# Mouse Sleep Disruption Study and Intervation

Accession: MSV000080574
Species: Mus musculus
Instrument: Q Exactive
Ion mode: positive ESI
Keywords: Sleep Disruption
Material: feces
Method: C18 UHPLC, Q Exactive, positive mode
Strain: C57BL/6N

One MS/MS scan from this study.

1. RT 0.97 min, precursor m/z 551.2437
70.0654 / 481 [C4H8N+], 84.0446 / 379 [C4H6NO+], 86.0963 / 450 [C5H12N+], 136.0757 / 486 [C8H10NO+], 188.0705 / 734 [C11H10NO2+], 205.0973 / 323 [C11H13N2O2+], 236.1013 / 300 [C9H15N3NaO3+], 264.0959 / 304 [C10H15N3NaO4+], 285.0986 / 287, 307.1373 / 346, 346.1123 / 471, 450.1952 / 385 [C18H29N5NaO7+], 489.2439 / 303 [C21H34N6NaO6+ (loss of CH2O3)], 551.2447 / 999 [C22H36N6NaO9+ (precursor)]
Interpretation: C22H36N6NaO9+; most likely C22H36N6O9 as [M+Na]+. No structure assigned. Likely class: Polypeptides. Another ion of the same compound would help confirm this. (p = 0.88)
